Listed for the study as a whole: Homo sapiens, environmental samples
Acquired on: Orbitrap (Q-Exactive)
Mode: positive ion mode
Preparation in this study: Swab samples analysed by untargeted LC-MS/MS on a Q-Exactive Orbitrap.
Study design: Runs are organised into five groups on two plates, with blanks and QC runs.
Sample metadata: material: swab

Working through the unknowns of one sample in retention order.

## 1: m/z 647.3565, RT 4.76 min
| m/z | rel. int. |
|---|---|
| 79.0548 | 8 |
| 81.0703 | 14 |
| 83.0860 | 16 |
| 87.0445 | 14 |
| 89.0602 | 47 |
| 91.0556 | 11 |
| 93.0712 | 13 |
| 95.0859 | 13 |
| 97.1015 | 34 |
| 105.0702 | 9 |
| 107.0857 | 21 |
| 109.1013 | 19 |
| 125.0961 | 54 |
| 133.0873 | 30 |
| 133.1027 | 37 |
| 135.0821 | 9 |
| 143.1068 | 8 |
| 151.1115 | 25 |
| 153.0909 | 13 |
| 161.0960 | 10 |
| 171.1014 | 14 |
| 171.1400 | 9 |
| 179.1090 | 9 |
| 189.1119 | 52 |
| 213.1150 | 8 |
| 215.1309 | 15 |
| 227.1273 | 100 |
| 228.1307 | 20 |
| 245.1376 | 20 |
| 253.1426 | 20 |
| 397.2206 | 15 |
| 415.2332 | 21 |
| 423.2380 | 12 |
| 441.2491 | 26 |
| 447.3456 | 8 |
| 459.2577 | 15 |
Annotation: Fragments with one fitting formula: 143.1068 C8H15O2+, 125.0961 C8H13O+, 109.1013 C8H13+, 107.0857 C8H11+, 105.0702 C8H9+, 97.1015 C7H13+, 95.0859 C7H11+, 89.0602 C4H9O2+, 87.0445 C4H7O2+, 83.0860 C6H11+, 81.0703 C6H9+, 79.0548 C6H7+. Often a marker: 89.0602 (polyethylene glycol unit); isomers are possible.

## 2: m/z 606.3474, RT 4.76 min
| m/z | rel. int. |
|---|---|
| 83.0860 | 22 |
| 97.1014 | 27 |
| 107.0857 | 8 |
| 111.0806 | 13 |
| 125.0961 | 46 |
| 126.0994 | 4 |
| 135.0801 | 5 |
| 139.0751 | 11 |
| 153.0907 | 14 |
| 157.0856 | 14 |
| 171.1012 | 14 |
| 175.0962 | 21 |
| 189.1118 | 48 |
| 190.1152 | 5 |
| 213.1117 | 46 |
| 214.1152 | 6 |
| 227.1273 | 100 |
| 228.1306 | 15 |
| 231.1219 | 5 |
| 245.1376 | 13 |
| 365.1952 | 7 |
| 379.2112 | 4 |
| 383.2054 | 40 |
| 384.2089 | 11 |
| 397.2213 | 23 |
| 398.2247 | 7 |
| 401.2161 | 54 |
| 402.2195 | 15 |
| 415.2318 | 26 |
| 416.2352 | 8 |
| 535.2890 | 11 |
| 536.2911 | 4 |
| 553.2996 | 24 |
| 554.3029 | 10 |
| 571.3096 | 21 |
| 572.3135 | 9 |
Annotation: Ion formula probably C29H52NO12+.
Peak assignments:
83.0860 C6H11+
97.1014 C7H13+
107.0857 C8H11+
111.0806 C7H11O+
125.0961 C8H13O+
135.0801 C9H11O+
139.0751 C8H11O2+
153.0907 C9H13O2+
157.0856 C8H13O3+
171.1012 C9H15O3+
175.0962 C8H15O4+
189.1118 C9H17O4+
213.1117 C11H17O4+
227.1273 C12H19O4+
231.1219 C11H19O5+
245.1376 C12H21O5+
383.2054 C20H31O7+
397.2213 C21H33O7+
401.2161 C20H33O8+
415.2318 C21H35O8+
535.2890 C29H43O9+ loss of H9NO3
553.2996 C29H45O10+ loss of 2 H2O + NH3
571.3096 C29H47O11+ loss of H2O + NH3

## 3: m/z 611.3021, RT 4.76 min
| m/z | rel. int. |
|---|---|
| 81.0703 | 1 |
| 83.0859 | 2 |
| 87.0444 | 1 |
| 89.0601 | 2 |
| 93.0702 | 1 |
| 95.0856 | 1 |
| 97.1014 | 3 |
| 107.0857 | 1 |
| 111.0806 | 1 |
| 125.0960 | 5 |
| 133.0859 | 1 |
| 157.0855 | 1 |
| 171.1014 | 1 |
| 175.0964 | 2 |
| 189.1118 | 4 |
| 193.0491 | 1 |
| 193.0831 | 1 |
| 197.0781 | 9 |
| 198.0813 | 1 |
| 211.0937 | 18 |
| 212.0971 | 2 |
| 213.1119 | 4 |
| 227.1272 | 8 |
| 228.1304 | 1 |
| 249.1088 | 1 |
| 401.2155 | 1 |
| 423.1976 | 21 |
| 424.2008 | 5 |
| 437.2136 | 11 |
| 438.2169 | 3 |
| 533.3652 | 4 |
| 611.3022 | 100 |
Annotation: Ion formula probably C29H48NaO12+.
Peak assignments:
83.0859 C6H11+
89.0601 C4H9O2+
97.1014 C7H13+
107.0857 C8H11+
111.0806 C7H11O+
125.0960 C8H13O+
157.0855 C8H13O3+
171.1014 C9H15O3+
175.0964 C8H15O4+
189.1118 C9H17O4+
197.0781 C8H14NaO4+
211.0937 C9H16NaO4+
213.1119 C11H17O4+
227.1272 C12H19O4+
423.1976 C20H32NaO8+
437.2136 C21H34NaO8+
611.3022 precursor

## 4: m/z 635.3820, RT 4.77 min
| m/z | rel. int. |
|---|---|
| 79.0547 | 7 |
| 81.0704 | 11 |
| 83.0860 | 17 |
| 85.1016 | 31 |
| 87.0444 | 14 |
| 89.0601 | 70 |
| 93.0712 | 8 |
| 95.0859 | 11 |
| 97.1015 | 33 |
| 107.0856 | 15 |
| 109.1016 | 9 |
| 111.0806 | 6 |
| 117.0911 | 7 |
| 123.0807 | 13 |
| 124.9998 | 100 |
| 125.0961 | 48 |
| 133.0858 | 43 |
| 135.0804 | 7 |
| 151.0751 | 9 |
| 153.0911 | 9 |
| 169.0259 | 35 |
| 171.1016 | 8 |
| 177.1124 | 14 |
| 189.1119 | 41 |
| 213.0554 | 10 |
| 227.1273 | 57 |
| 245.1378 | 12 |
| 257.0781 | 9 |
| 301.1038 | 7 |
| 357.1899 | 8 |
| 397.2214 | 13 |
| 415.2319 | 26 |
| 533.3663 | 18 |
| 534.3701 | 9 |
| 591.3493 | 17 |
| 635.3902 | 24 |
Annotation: Ion formula probably C31H56NO12+. The selected precursor is its M+1 isotope peak. (p = 0.56)

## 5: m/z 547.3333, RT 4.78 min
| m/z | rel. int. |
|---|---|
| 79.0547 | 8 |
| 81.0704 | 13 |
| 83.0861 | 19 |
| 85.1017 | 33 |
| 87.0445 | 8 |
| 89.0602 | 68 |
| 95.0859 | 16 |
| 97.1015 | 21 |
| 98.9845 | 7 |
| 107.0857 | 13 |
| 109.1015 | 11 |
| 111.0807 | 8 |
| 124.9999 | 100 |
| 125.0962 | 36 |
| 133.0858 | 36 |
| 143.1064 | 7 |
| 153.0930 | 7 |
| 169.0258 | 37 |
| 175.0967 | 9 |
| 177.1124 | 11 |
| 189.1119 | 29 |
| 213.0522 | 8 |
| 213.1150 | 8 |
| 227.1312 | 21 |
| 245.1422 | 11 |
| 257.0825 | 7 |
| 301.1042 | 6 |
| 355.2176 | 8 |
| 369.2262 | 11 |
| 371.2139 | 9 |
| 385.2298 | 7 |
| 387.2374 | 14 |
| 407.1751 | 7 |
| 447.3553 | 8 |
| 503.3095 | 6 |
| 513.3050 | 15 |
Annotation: Fragments with one fitting formula: 125.0962 C8H13O+, 111.0807 C7H11O+, 109.1015 C8H13+, 107.0857 C8H11+, 97.1015 C7H13+, 95.0859 C7H11+, 89.0602 C4H9O2+, 87.0445 C4H7O2+, 85.1017 C6H13+, 83.0861 C6H11+, 81.0704 C6H9+, 79.0547 C6H7+. Often a marker: 89.0602 (polyethylene glycol unit); isomers are possible.

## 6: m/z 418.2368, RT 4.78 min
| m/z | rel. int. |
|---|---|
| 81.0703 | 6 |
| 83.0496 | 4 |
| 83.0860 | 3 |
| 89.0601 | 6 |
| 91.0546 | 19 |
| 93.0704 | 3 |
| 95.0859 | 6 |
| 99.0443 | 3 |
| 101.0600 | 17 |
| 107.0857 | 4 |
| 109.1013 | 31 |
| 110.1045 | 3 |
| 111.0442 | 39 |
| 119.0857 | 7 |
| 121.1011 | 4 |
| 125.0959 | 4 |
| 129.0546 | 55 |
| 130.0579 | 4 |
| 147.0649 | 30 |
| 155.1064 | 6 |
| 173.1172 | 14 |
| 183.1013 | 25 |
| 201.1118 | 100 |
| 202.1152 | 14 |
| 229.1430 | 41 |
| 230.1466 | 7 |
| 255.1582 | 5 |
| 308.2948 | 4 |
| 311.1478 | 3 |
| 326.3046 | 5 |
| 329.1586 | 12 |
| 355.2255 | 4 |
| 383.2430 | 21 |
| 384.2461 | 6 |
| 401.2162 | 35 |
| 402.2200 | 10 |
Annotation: Fragments with one fitting formula: 173.1172 C9H17O3+, 129.0546 C6H9O3+, 119.0857 C9H11+, 111.0442 C6H7O2+, 109.1013 C8H13+, 101.0600 C5H9O2+, 95.0859 C7H11+, 91.0546 C7H7+, 89.0601 C4H9O2+, 81.0703 C6H9+. Often a marker: 91.0546 (benzyl or tropylium); isomers are possible. Formula candidates: C19H36N3O5S+ 0.12.

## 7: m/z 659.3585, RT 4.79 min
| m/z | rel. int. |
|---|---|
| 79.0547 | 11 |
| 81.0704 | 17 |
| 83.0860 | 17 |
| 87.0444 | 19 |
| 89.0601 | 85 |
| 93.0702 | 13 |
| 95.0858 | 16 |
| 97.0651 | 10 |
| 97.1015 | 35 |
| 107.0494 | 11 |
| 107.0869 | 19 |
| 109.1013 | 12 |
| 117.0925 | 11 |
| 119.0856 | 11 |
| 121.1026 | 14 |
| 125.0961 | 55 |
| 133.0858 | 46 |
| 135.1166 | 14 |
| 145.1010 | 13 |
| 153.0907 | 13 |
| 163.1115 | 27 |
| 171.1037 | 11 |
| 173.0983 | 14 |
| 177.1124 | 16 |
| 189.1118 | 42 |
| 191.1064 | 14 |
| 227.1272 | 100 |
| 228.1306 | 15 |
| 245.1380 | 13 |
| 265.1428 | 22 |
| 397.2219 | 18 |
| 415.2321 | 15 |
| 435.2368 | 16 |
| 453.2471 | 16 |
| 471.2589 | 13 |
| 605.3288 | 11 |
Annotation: Precursor loses 3 H2O to 605.3288. Fragments with one fitting formula: 145.1010 C11H13+, 135.1166 C10H15+, 125.0961 C8H13O+, 119.0856 C9H11+, 109.1013 C8H13+, 107.0494 C7H7O+, 97.1015 C7H13+, 97.0651 C6H9O+, 95.0858 C7H11+, 93.0702 C7H9+, 89.0601 C4H9O2+, 87.0444 C4H7O2+, 83.0860 C6H11+, 81.0704 C6H9+, 79.0547 C6H7+. Often a marker: 89.0601 (polyethylene glycol unit); isomers are possible. Formula candidates: C40H51O8+ 0.17.

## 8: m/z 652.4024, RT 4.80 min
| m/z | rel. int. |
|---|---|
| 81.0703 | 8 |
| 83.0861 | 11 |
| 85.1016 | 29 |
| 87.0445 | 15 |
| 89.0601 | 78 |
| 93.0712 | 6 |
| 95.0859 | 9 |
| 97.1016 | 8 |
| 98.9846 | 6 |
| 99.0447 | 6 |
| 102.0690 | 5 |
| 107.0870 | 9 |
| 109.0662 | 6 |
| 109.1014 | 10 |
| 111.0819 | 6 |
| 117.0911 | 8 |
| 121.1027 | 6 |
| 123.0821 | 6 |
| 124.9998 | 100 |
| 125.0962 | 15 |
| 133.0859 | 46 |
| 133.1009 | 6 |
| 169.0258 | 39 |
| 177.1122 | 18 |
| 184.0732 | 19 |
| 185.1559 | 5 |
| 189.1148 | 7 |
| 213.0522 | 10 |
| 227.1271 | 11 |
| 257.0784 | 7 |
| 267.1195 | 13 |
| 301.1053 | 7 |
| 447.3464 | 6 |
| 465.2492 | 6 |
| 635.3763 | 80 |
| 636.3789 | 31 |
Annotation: Ion formula probably C35H58NO10+. The call may need more than this one scan.
